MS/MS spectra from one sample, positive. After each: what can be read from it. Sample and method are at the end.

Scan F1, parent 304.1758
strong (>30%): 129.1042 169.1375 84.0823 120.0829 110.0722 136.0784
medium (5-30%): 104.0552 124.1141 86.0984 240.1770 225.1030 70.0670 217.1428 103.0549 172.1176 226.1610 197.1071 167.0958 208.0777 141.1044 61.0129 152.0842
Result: Ion formula probably C14H26NO6+. This spectrum alone may not be enough to confirm it. Some main peaks are unassigned, so the spectrum may be mixed. tR 2.8 min.

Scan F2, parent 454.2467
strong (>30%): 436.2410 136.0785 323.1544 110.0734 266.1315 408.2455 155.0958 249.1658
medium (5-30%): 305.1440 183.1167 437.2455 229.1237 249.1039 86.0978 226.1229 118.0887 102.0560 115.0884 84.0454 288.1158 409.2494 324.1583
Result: Small ions: 102.0560 C4H8NO2+, 84.0454 C4H6NO+. tR 2.8 min.

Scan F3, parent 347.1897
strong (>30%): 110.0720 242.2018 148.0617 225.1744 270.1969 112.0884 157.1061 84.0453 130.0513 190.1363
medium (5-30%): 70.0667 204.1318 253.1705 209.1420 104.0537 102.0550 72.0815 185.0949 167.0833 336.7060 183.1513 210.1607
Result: Small ions: 102.0550 C4H8NO2+, 84.0453 C4H6NO+, 72.0815 C4H10N+. tR 3.0 min.

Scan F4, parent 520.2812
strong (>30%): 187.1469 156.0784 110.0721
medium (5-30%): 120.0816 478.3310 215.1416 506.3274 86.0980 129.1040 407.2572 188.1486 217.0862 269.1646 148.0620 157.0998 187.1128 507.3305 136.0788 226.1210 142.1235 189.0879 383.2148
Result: C25H38N5O7+; most likely C25H37N5O7 as [M+H]+. No structure assigned. Class: Polypeptides. A better scan would help confirm this. (p = 0.88). tR 3.0 min.
Annotated peaks: 110.0721 C5H8N3+ | 142.1235 C8H16NO+ | 148.0620 C6H6N5+ | 157.0998 C12H13+ | 187.1128 C13H15O+ | 187.1469 C14H19+ | 189.0879 C7H13N2O4+ | 217.0862 C13H13O3+ | 269.1646 C17H21N2O+ | 383.2148 C19H31N2O6+ (loss of C6H7N3O)

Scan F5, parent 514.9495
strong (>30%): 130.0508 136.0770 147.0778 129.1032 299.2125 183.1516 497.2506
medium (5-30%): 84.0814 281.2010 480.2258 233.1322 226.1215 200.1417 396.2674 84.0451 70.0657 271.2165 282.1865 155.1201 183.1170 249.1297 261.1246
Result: Small ions: 84.0814 C5H10N+, 84.0451 C4H6NO+, 70.0657 C4H8N+. tR 3.0 min.

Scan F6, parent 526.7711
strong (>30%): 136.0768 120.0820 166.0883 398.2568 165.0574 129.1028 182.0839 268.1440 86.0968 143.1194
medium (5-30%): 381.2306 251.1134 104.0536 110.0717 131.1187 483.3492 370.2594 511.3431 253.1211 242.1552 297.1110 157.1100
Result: Small ions: 131.1187 C6H15N2O+, 86.0968 C5H12N+. tR 3.0 min.

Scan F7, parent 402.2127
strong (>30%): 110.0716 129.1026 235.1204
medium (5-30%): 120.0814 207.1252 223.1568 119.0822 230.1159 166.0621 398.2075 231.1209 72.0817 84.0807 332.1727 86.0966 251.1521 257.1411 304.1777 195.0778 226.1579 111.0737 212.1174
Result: Small ions: 86.0966 C5H12N+, 84.0807 C5H10N+, 72.0817 C4H10N+. tR 3.1 min.

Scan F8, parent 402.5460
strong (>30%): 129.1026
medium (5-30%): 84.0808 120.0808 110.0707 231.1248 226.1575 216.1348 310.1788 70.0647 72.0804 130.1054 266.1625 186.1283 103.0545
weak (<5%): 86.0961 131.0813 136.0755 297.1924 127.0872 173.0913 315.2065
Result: Small ions: 103.0545 C8H7+, 84.0808 C5H10N+, 72.0804 C4H10N+, 70.0647 C4H8N+. tR 3.1 min.

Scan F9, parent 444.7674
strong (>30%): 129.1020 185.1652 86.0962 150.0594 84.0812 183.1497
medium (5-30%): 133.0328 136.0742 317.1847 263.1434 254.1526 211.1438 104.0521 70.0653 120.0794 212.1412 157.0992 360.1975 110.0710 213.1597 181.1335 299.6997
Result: Small ions: 86.0962 C5H12N+, 84.0812 C5H10N+, 70.0653 C4H8N+. tR 3.1 min.

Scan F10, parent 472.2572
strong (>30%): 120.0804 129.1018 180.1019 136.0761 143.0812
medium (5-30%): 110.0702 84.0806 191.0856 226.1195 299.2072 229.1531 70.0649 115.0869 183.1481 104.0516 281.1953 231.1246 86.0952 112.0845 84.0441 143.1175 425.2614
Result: Small ions: 136.0761 C8H10NO+, 115.0869 C5H11N2O+, 86.0952 C5H12N+, 84.0806 C5H10N+, 84.0441 C4H6NO+, 70.0649 C4H8N+. tR 3.2 min.

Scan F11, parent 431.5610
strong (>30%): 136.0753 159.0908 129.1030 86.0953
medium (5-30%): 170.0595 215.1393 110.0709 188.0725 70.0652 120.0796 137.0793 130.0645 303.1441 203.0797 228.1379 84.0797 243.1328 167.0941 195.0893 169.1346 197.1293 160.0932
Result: Small ions: 169.1346 C9H17N2O+, 130.0645 C9H8N+, 86.0953 C5H12N+, 84.0797 C5H10N+, 70.0652 C4H8N+. tR 3.2 min.

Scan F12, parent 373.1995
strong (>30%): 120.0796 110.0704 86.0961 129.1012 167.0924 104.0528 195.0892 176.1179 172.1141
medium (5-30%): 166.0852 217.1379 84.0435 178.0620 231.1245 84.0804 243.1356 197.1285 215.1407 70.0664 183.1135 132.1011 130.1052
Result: Small ions: 86.0961 C5H12N+, 84.0804 C5H10N+. tR 3.2 min.

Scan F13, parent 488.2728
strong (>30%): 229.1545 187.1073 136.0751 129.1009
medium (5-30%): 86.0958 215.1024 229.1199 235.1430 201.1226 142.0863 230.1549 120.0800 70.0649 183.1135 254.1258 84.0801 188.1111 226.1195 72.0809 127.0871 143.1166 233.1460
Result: C21H38N5O8+; most likely C21H37N5O8 as [M+H]+. No structure assigned. A better scan would help confirm this. (p = 0.85). tR 3.2 min.
Annotated peaks: 70.0649 C4H8N+ | 72.0809 C4H10N+ | 84.0801 C5H10N+ | 86.0958 C5H12N+ | 127.0871 C6H11N2O+ | 136.0751 C8H10NO+ | 142.0863 C7H12NO2+ | 183.1135 C9H15N2O2+ | 187.1073 C8H15N2O3+ | 201.1226 C9H17N2O3+ | 215.1024 C9H15N2O4+ | 229.1199 C13H15N3O+• | 229.1545 C11H21N2O3+ | 235.1430 C13H19N2O2+

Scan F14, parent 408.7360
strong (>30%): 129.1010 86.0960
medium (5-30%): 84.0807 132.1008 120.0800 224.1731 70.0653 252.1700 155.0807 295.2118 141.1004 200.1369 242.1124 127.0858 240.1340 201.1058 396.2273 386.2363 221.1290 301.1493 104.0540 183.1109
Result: Small ions: 86.0960 C5H12N+, 84.0807 C5H10N+, 70.0653 C4H8N+. tR 3.2 min.

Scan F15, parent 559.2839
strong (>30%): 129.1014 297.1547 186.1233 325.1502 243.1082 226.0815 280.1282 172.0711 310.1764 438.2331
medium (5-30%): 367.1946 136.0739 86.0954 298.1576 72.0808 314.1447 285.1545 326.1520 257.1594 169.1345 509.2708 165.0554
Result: Small ions: 169.1345 C9H17N2O+, 86.0954 C5H12N+, 72.0808 C4H10N+. tR 3.3 min.

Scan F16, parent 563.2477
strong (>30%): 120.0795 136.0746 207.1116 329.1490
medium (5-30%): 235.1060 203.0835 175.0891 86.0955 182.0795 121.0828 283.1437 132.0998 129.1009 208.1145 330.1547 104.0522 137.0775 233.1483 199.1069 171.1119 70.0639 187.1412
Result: Small ions: 86.0955 C5H12N+, 70.0639 C4H8N+. tR 3.3 min.

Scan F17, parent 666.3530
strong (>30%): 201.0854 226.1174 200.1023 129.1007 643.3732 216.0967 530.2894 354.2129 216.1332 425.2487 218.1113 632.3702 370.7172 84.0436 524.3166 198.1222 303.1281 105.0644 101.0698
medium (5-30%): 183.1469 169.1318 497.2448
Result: Small ions: 101.0698 C4H9N2O+. tR 3.4 min.

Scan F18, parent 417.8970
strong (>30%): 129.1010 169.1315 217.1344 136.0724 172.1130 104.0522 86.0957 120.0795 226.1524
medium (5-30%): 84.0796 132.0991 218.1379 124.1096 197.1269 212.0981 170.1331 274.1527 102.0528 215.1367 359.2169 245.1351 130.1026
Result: Small ions: 172.1130 C12H14N+, 86.0957 C5H12N+, 84.0796 C5H10N+. tR 3.4 min.

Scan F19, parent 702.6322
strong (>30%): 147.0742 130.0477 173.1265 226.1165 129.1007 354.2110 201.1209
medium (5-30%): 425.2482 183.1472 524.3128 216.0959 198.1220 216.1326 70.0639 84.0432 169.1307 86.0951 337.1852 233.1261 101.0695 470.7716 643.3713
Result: Small ions: 70.0639 C4H8N+. tR 3.4 min.

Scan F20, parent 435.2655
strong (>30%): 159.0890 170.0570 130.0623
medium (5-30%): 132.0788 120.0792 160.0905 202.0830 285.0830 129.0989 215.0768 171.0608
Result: Ion formula probably C27H35N2O3+. (p = 0.56). tR 3.5 min.
Structure candidates for C27H34N2O3 [M+H]+, most likely first: O=C(CCCCCCCCCc1ccccc1)NC(Cc1c[nH]c2ccccc12)C(=O)O (in silico) 0.12 | not listed 0.88

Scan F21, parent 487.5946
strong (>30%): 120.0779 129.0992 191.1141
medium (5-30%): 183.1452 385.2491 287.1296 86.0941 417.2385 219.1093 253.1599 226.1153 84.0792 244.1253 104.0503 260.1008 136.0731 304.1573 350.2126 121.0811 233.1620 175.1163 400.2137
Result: Small ions: 104.0503 C7H6N+. tR 3.6 min.

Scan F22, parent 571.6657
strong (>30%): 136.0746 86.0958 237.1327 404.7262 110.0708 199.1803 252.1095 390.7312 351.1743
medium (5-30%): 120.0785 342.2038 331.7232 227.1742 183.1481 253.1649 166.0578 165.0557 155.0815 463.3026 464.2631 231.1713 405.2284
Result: Small ions: 86.0958 C5H12N+. tR 4.1 min.

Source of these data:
Organism or sample type: Mus musculus
MS platform: impact
Method: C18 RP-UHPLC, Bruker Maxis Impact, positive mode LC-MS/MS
